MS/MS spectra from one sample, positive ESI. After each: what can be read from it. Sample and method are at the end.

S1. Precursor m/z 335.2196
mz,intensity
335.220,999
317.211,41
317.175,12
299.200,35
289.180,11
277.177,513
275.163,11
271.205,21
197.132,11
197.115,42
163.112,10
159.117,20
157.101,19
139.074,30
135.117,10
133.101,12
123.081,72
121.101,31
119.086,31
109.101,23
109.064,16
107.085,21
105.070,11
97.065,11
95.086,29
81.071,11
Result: Tentative composition C18H32NaO4+. The call may need more than this one scan. Retention time: 549 s.
Assigned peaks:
- 95.086 = C7H11+
- 107.085 = C8H11+
- 109.101 = C8H13+
- 119.086 = C9H11+
- 121.101 = C9H13+
- 123.081 = C8H11O+
- 197.115 = C9H18NaO3+
- 277.177 = C15H26NaO3+ (loss of C3H6O)
- 335.220 = precursor

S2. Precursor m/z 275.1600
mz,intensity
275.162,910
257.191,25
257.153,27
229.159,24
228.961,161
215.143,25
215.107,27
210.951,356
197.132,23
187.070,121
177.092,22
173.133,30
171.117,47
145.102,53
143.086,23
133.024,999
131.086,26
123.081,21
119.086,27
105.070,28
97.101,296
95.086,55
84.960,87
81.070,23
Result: Low-mass fragments fit 145.102 C11H13+, 97.101 C7H13+, 95.086 C7H11+. No formula scored well. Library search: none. Retention time: 551 s.

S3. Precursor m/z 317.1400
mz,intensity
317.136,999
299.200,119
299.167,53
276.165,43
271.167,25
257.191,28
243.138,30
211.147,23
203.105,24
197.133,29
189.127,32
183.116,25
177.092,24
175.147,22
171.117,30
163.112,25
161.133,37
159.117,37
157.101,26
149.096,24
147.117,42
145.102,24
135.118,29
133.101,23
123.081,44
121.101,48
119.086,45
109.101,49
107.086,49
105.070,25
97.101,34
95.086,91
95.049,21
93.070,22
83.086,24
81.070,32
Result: Low-mass fragments fit 171.117 C13H15+, 163.112 C11H15O+, 161.133 C12H17+, 159.117 C12H15+, 149.096 C10H13O+, 147.117 C11H15+, 133.101 C10H13+, 123.081 C8H11O+, 121.101 C9H13+, 119.086 C9H11+, 109.101 C8H13+, 107.086 C8H11+, 105.070 C8H9+, 97.101 C7H13+, 95.086 C7H11+, 95.049 C6H7O+, 93.070 C7H9+, 83.086 C6H11+, 81.070 C6H9+. No formula scored well. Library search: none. Retention time: 553 s.

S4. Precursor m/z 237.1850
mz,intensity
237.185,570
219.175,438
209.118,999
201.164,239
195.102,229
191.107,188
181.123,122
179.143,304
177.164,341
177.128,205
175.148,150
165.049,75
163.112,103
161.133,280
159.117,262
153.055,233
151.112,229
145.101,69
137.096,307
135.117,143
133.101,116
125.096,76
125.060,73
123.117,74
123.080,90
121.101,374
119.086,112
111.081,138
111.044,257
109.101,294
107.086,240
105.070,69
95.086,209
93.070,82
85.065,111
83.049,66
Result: Likely formula C15H24O2 ([M+H]+, ion C15H25O2+). Retention time: 555 s.
Structure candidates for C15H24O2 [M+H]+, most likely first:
- Isoacoron, CC1CCC2(CC1=O)C(C)CC(=O)C2C(C)C (0.14)
- not listed (0.86)
Assigned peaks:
- 83.049 = C5H7O+
- 85.065 = C5H9O+
- 93.070 = C7H9+
- 95.086 = C7H11+
- 105.070 = C8H9+
- 107.086 = C8H11+
- 109.101 = C8H13+
- 111.044 = C6H7O2+
- 111.081 = C7H11O+
- 119.086 = C9H11+
- 121.101 = C9H13+
- 123.080 = C8H11O+
- 123.117 = C9H15+
- 125.060 = C7H9O2+
- 125.096 = C8H13O+
- 133.101 = C10H13+
- 135.117 = C10H15+
- 137.096 = C9H13O+
- 151.112 = C10H15O+ (loss of C5H10O)
- 159.117 = C12H15+ (loss of C3H10O2)
- 161.133 = C12H17+ (loss of C3H8O2)
- 163.112 = C11H15O+ (loss of C4H10O)
- 175.148 = C13H19+ (loss of C2H6O2)
- 177.128 = C12H17O+ (loss of C3H8O)
- 177.164 = C13H21+ (loss of C2H4O2)
- 179.143 = C12H19O+ (loss of C3H6O)
- 181.123 = C11H17O2+ (loss of C4H8)
- 201.164 = C15H21+ (loss of 2 H2O)
- 219.175 = C15H23O+ (loss of H2O)
- 237.185 = precursor

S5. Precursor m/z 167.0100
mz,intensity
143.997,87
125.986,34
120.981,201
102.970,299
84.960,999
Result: Likely calcium adduct ion: CaC3H8N2O2Na+. Retention time: 555 s.

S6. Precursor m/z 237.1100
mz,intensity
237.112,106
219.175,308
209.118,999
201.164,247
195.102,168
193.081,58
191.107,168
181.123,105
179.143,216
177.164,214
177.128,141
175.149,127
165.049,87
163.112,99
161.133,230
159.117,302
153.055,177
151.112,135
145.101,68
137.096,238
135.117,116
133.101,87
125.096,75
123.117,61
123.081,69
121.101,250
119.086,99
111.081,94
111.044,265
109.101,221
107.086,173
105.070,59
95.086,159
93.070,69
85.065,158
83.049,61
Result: Low-mass fragments fit 151.112 C10H15O+, 137.096 C9H13O+, 135.117 C10H15+, 125.096 C8H13O+, 123.117 C9H15+, 123.081 C8H11O+, 121.101 C9H13+, 111.081 C7H11O+, 111.044 C6H7O2+, 109.101 C8H13+, 107.086 C8H11+, 95.086 C7H11+, 93.070 C7H9+, 85.065 C5H9O+, 83.049 C5H7O+. No formula scored well. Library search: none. Retention time: 555 s.

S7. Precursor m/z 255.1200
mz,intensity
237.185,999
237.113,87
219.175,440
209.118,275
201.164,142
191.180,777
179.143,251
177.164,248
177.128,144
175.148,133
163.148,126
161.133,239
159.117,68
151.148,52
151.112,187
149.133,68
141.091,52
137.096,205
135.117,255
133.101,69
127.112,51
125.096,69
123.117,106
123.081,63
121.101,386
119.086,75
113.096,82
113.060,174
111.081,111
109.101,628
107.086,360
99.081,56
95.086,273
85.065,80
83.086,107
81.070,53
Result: Low-mass fragments fit 141.091 C8H13O2+, 127.112 C8H15O+, 125.096 C8H13O+, 123.117 C9H15+, 119.086 C9H11+, 113.096 C7H13O+, 113.060 C6H9O2+, 111.081 C7H11O+, 109.101 C8H13+, 99.081 C6H11O+, 95.086 C7H11+, 85.065 C5H9O+, 83.086 C6H11+, 81.070 C6H9+. No formula scored well. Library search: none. Retention time: 556 s.

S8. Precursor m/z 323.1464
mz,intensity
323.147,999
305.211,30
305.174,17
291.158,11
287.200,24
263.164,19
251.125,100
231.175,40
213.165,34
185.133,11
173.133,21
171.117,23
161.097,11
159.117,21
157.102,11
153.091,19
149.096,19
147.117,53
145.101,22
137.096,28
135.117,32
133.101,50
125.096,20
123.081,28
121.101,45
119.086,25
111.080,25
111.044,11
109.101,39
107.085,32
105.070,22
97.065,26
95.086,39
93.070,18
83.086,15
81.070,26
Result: Tentative composition C15H24NaO6+. Retention time: 558 s.
Assigned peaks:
- 81.070 = C6H9+
- 83.086 = C6H11+
- 93.070 = C7H9+
- 95.086 = C7H11+
- 97.065 = C6H9O+
- 105.070 = C8H9+
- 107.085 = C8H11+
- 109.101 = C8H13+
- 111.044 = C6H7O2+
- 111.080 = C7H11O+
- 119.086 = C9H11+
- 121.101 = C9H13+
- 123.081 = C8H11O+
- 125.096 = C8H13O+
- 133.101 = C10H13+
- 135.117 = C10H15+
- 137.096 = C9H13O+
- 145.101 = C11H13+
- 147.117 = C11H15+
- 149.096 = C10H13O+
- 153.091 = C9H13O2+
- 157.102 = C12H13+
- 159.117 = C12H15+
- 161.097 = C11H13O+
- 171.117 = C13H15+
- 173.133 = C13H17+
- 185.133 = C14H17+
- 251.125 = C12H20NaO4+ (loss of C3H4O2)
- 323.147 = precursor

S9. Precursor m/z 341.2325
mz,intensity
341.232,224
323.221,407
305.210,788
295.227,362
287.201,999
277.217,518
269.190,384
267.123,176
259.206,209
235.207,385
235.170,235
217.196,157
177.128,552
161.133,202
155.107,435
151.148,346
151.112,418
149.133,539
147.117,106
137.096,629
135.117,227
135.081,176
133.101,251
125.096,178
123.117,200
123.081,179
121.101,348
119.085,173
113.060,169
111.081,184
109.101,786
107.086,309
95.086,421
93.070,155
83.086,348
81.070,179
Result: Likely formula C19H32O5 ([M+H]+, ion C19H33O5+). Retention time: 558 s.
Assigned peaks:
- 81.070 = C6H9+
- 83.086 = C6H11+
- 93.070 = C7H9+
- 95.086 = C7H11+
- 107.086 = C8H11+
- 109.101 = C8H13+
- 111.081 = C7H11O+
- 113.060 = C6H9O2+
- 119.085 = C9H11+
- 121.101 = C9H13+
- 123.081 = C8H11O+
- 123.117 = C9H15+
- 125.096 = C8H13O+
- 133.101 = C10H13+
- 135.081 = C9H11O+
- 135.117 = C10H15+
- 137.096 = C9H13O+
- 147.117 = C11H15+
- 149.133 = C11H17+
- 151.112 = C10H15O+
- 151.148 = C11H19+
- 155.107 = C9H15O2+
- 161.133 = C12H17+
- 177.128 = C12H17O+
- 217.196 = C16H25+
- 235.170 = C15H23O2+
- 235.207 = C16H27O+
- 259.206 = C18H27O+ (loss of CH6O4)
- 269.190 = C19H25O+ (loss of H8O4)
- 277.217 = C18H29O2+ (loss of CH2O2 + H2O)
- 287.201 = C19H27O2+ (loss of 3 H2O)
- 295.227 = C18H31O3+ (loss of CH2O2)
- 323.221 = C19H31O4+ (loss of H2O)
- 341.232 = precursor

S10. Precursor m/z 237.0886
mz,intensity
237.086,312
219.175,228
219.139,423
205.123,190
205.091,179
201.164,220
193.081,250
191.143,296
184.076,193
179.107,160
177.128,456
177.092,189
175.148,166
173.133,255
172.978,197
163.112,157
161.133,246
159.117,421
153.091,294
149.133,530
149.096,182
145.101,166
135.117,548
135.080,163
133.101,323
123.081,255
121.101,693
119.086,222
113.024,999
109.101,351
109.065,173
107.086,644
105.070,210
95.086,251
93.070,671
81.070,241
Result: Composition C14H14NaO2+; not identified further. This ion alone may not settle the call. Retention time: 559 s.

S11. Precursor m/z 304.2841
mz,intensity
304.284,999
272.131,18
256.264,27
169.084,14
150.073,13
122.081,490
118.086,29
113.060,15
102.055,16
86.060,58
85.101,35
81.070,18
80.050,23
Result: [M+H]+ of C17H37NO3; a weak lead is N,N-bis(2-hydroxyethyl)tridecan-1-amine oxide, CCCCCCCCCCCCC[N+]([O-])(CCO)CCO or something close to it. Class: Organonitrogen compounds. Retention time: 560 s.
Structure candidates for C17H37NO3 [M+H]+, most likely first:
- N,N-bis(2-hydroxyethyl)tridecan-1-amine oxide, CCCCCCCCCCCCC[N+]([O-])(CCO)CCO (0.67)
- not listed (0.33)
Assigned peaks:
- 80.050 = C5H6N+
- 85.101 = C6H13+
- 86.060 = C4H8NO+
- 118.086 = C5H12NO2+
- 122.081 = C4H12NO3+
- 256.264 = C16H34NO+ (loss of CH4O2)
- 304.284 = precursor

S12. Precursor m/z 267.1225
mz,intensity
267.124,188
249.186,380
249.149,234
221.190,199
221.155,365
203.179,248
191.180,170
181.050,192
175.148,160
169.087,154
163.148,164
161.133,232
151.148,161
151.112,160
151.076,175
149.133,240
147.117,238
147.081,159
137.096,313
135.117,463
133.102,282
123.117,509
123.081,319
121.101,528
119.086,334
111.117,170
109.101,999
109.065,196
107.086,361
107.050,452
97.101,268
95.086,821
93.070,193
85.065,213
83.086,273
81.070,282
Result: Tentative composition C14H19O5+. Retention time: 562 s.
Assigned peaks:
- 81.070 = C6H9+
- 83.086 = C6H11+
- 85.065 = C5H9O+
- 93.070 = C7H9+
- 95.086 = C7H11+
- 97.101 = C7H13+
- 107.050 = C7H7O+
- 107.086 = C8H11+
- 109.065 = C7H9O+
- 109.101 = C8H13+
- 111.117 = C8H15+
- 119.086 = C9H11+
- 121.101 = C9H13+
- 123.081 = C8H11O+
- 123.117 = C9H15+
- 133.102 = C10H13+
- 135.117 = C10H15+
- 137.096 = C9H13O+
- 147.081 = C10H11O+
- 147.117 = C11H15+
- 149.133 = C11H17+
- 151.076 = C9H11O2+
- 151.112 = C10H15O+
- 151.148 = C11H19+
- 161.133 = C12H17+
- 169.087 = C9H13O3+ (loss of C5H6O2)
- 181.050 = C9H9O4+ (loss of C5H10O)
- 267.124 = precursor

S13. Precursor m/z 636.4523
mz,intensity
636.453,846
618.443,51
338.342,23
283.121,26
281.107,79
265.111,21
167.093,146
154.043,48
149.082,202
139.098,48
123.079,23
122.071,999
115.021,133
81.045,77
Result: Low-mass fragments fit 167.093 C7H11N4O+, 149.082 C7H9N4+, 122.071 C6H8N3+, 81.045 C4H5N2+. No formula scored well. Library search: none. Retention time: 562 s.

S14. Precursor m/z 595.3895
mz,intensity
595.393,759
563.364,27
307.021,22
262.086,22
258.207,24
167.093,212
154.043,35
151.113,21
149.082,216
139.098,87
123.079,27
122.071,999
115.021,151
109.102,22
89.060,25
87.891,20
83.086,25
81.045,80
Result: Low-mass fragments fit 167.093 C7H11N4O+, 149.082 C7H9N4+, 139.098 C6H11N4+, 122.071 C6H8N3+, 81.045 C4H5N2+. No formula scored well. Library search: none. Retention time: 564 s.

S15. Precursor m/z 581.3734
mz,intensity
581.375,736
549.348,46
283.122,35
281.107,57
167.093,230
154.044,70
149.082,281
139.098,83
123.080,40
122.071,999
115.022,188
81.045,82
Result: Low-mass fragments fit 167.093 C7H11N4O+, 149.082 C7H9N4+, 139.098 C6H11N4+, 122.071 C6H8N3+, 81.045 C4H5N2+. Ranked ion formulas (unconfirmed): C30H53N4O5S+ 0.39. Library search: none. Retention time: 566 s.

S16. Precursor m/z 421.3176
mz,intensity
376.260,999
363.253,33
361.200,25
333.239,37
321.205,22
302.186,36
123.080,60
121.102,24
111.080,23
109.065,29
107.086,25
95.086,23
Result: Losses from the precursor: C2H7N to 376.260. Ranked ion formulas (unconfirmed): C23H41N4O3+ 0.53. Top candidate: [M+H]+ of C23H40N4O3. Assuming C23H41N4O3+: assigned ions: 376.260 C21H34N3O3+, 123.080 C8H11O+. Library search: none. Retention time: 568 s.

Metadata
MS platform: Q-Exactive
Sample: run type: medium control; extract: filtered (DOM); material: culture dissolved organic matter
Data set: Pseudonitzschia Metabolomes
Keywords: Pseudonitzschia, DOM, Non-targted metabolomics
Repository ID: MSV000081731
